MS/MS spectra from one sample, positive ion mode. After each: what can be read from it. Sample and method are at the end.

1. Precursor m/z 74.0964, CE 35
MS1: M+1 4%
43.0178 1
44.0494 1 C2H6N+ loss of C2H6
46.0650 19 C2H8N+ loss of C2H4
50.7254 2
56.0494 1
57.0334 1
74.0962 100 C4H12N+ precursor
Assignment: Ion formula C4H12N+; adduct and structure open. Likely class: Organonitrogen compounds. May be an in-source fragment. Retention 15 s.

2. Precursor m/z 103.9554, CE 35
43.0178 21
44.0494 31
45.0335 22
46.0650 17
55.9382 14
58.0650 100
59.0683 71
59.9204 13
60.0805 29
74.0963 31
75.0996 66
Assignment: Not annotated. Retention 13 s.

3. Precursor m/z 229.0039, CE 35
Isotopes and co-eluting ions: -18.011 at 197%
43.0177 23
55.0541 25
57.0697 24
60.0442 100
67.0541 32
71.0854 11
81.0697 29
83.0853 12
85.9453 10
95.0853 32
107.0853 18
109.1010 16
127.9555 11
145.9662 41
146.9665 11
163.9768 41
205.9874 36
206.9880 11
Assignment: Unassigned. Retention 6 s.

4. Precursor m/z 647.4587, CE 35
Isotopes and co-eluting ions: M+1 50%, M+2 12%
71.9391 2
91.0540 4 C7H7+
105.0697 3 C8H9+
119.0856 2 C9H11+
133.1009 3 C10H13+
147.1166 45 C11H15+
161.1322 5 C12H17+
189.1636 6 C14H21+
235.0517 34 C12H12O3P+
291.1144 41 C16H20O3P+
329.1663 4
347.1765 38 C20H28O3P+
348.1802 2
385.2287 9
403.2393 4 C24H36O3P+
441.2911 30
591.3966 3
647.4574 100 C42H64O3P+ precursor
Assignment: Tentatively Irgafos 168, CC(C)(C)c1ccc(OP(Oc2ccc(C(C)(C)C)cc2C(C)(C)C)Oc2ccc(C(C)(C)C)cc2C(C)(C)C)c(C(C)(C)C)c1 or a related isomer (C42H63O3P, [M+H]+). Likely class: Benzene and substituted derivatives. Retention 5 s.
Candidates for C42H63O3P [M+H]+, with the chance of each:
- Irgafos 168, CC(C)(C)c1ccc(OP(Oc2ccc(C(C)(C)C)cc2C(C)(C)C)Oc2ccc(C(C)(C)C)cc2C(C)(C)C)c(C(C)(C)C)c1: 0.29
- tris(3,5-ditert-butylphenyl) phosphite, CC(C)(C)c1cc(OP(Oc2cc(C(C)(C)C)cc(C(C)(C)C)c2)Oc2cc(C(C)(C)C)cc(C(C)(C)C)c2)cc(C(C)(C)C)c1: 0.03
- tris(2,5-ditert-butylphenyl) phosphite, CC(C)(C)c1ccc(C(C)(C)C)c(OP(Oc2cc(C(C)(C)C)ccc2C(C)(C)C)Oc2cc(C(C)(C)C)ccc2C(C)(C)C)c1: 0.03
- something else: 0.65

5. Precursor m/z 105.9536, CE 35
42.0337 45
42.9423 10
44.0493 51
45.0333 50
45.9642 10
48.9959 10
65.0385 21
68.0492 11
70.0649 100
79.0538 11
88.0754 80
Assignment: No annotation. Retention 21 s.

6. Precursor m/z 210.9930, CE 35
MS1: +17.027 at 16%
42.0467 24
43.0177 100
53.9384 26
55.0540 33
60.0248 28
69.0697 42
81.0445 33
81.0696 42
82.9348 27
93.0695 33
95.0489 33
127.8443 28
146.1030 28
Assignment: Unassigned. Retention 29 s.

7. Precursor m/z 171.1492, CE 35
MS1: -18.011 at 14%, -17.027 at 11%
41.0385 7 C3H5+
43.0177 9 C2H3O+
46.0650 87 C2H8N+
55.0541 55 C4H7+
57.0698 7 C4H9+
65.0231 5
69.0695 4 C5H9+
72.0442 100 C3H6NO+ loss of C6H13N
83.0854 18 C6H11+ loss of C3H8N2O
84.0442 19 C4H6NO+ loss of C5H13N
89.0707 53 C3H9N2O+ loss of C6H10
120.0810 4
121.1395 5
130.1589 9
171.1489 18 C9H19N2O+ precursor
Assignment: Tentatively 3-Cyclohexyl-1,1-dimethylurea, CN(C)C(=O)NC1CCCCC1 (C9H18N2O, [M+H]+). Likely class: Organic carbonic acids and derivatives. Retention 10 s.
Candidates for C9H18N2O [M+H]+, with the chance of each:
- 3-Cyclohexyl-1,1-dimethylurea, CN(C)C(=O)NC1CCCCC1: 0.50
- something else: 0.50

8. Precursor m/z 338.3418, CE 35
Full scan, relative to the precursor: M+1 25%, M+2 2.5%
55.0540 64 C4H7+
57.0697 84 C4H9+
67.0540 25 C5H7+
69.0696 100 C5H9+
71.0853 38 C5H11+
81.0697 48 C6H9+
83.0853 93 C6H11+
93.0696 29 C7H9+
95.0853 49 C7H11+
97.0646 23 C6H9O+
97.1009 80 C7H13+
100.0755 28 C5H10NO+
109.1009 32 C8H13+
111.1166 28 C8H15+
114.0911 28 C6H12NO+
121.1009 30 C9H13+
135.1165 27 C10H15+
338.3415 59 C22H44NO+ precursor
Assignment: Likely formula C22H43NO ([M+H]+, ion C22H44NO+). Likely class: Fatty Acyls. Retention 4 s.

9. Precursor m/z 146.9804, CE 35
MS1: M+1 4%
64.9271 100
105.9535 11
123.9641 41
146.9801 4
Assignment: Reads as inorganic or metal-containing ion. Retention 9 s.

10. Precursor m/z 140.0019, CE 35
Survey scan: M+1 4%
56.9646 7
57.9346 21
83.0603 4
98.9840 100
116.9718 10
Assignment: Reads as inorganic or metal-containing ion. Retention 6 s.

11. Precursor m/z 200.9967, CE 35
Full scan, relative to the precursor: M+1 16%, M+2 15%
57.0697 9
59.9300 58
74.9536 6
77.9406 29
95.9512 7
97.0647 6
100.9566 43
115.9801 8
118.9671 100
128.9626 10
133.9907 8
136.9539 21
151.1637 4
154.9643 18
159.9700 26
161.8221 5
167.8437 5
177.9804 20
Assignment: Reads as inorganic or metal-containing ion. Retention 6 s.

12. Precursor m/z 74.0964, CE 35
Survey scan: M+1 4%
42.0337 1
43.0178 1
46.0650 19 C2H8N+ loss of C2H4
50.7257 2
53.0434 1
56.0494 1
58.0650 2 C3H8N+ loss of CH4
65.0311 1
65.0376 1
74.0963 100 C4H12N+ precursor
Assignment: Ion formula C4H12N+; adduct and structure open. Likely class: Organonitrogen compounds. May be an in-source fragment. Retention 5 s.

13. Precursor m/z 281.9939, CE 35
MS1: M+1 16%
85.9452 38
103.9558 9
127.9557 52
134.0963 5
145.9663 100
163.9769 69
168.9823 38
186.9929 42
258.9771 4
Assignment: Reads as inorganic or metal-containing ion. Retention 6 s.

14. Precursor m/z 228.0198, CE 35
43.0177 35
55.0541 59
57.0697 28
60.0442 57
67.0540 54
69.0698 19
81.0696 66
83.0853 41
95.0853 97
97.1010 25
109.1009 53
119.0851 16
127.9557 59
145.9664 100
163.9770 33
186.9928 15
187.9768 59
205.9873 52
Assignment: Unknown. The spectrum may be mixed. Retention 21 s.

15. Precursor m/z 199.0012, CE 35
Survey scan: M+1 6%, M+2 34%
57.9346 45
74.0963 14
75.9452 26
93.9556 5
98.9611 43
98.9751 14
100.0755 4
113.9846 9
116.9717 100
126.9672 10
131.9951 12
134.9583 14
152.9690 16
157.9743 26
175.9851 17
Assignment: Reads as inorganic or metal-containing ion. Retention 5 s.

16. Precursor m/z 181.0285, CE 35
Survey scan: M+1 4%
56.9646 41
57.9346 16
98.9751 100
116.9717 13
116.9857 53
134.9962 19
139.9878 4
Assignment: Reads as inorganic or metal-containing ion. Retention 6 s.

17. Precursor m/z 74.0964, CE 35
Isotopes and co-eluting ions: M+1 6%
43.0177 1
44.0494 2 C2H6N+ loss of C2H6
46.0650 21 C2H8N+ loss of C2H4
56.0493 2
74.0962 100 C4H12N+ precursor
Assignment: Ion formula C4H12N+; adduct and structure open. Likely class: Organonitrogen compounds. May be an in-source fragment. Retention 20 s.

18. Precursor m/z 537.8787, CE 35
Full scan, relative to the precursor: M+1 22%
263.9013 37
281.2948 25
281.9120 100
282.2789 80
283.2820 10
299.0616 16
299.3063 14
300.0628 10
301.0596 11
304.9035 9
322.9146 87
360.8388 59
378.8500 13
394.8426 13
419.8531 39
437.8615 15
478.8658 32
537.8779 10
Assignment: Reads as inorganic or metal-containing ion. Retention 4 s.

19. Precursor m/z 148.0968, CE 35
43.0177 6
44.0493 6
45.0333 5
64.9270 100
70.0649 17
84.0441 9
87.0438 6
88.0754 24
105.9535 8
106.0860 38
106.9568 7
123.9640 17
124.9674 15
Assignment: Ion formula C6H14NO3+; adduct and structure open. Some main peaks are unassigned, so the spectrum may be mixed. The spectrum may be mixed. Retention 27 s.

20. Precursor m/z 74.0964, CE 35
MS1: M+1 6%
42.0101 1
42.0337 1
44.0493 2 C2H6N+ loss of C2H6
46.0650 20 C2H8N+ loss of C2H4
50.7249 2
56.0494 2
74.0962 100 C4H12N+ precursor
Assignment: Ion formula C4H12N+; adduct and structure open. Likely class: Organonitrogen compounds. May be an in-source fragment. Retention 25 s.

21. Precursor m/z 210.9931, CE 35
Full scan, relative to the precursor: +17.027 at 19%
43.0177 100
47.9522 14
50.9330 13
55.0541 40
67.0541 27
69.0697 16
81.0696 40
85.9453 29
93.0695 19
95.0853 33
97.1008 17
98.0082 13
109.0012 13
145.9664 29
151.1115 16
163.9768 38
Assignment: No confident match or formula. Retention 5 s.

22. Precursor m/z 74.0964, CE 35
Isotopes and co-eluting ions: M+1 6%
42.0337 1
43.0177 1
43.9194 1
44.0493 2 C2H6N+ loss of C2H6
45.1704 1
46.0650 20 C2H8N+ loss of C2H4
50.7249 3
56.0493 2
58.0650 1 C3H8N+ loss of CH4
74.0962 100 C4H12N+ precursor
Assignment: Ion formula C4H12N+; adduct and structure open. Likely class: Organonitrogen compounds. May be an in-source fragment. Retention 10 s.

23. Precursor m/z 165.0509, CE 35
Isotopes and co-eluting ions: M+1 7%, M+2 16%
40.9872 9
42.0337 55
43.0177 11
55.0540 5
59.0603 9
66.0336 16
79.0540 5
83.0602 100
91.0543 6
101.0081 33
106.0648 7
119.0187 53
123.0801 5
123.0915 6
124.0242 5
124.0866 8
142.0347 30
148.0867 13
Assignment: Small ions: 79.0540 C6H7+, 59.0603 C2H7N2+, 43.0177 C2H3O+. Retention 8 s.

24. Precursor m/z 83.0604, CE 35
42.0337 100 C2H4N+ loss of C2H3N
Assignment: Ion formula C4H7N2+; adduct and structure open. May be an in-source fragment. Retention 4 s.

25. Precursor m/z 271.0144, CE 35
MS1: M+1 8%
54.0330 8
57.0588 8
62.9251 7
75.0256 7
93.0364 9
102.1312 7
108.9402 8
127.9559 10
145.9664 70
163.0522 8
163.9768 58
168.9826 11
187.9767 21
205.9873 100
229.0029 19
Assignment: Reads as inorganic or metal-containing ion. Retention 7 s.

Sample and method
Sample origin: Homo sapiens
Mass spectrometer: Thermo Orbitrap Fusion Lumos Tribrid
Study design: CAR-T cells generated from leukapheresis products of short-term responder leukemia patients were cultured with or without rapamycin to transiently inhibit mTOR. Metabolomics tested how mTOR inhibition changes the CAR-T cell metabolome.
Treatment: untreated control
Material: CAR-T cells
Method: HILIC positive mode
Health: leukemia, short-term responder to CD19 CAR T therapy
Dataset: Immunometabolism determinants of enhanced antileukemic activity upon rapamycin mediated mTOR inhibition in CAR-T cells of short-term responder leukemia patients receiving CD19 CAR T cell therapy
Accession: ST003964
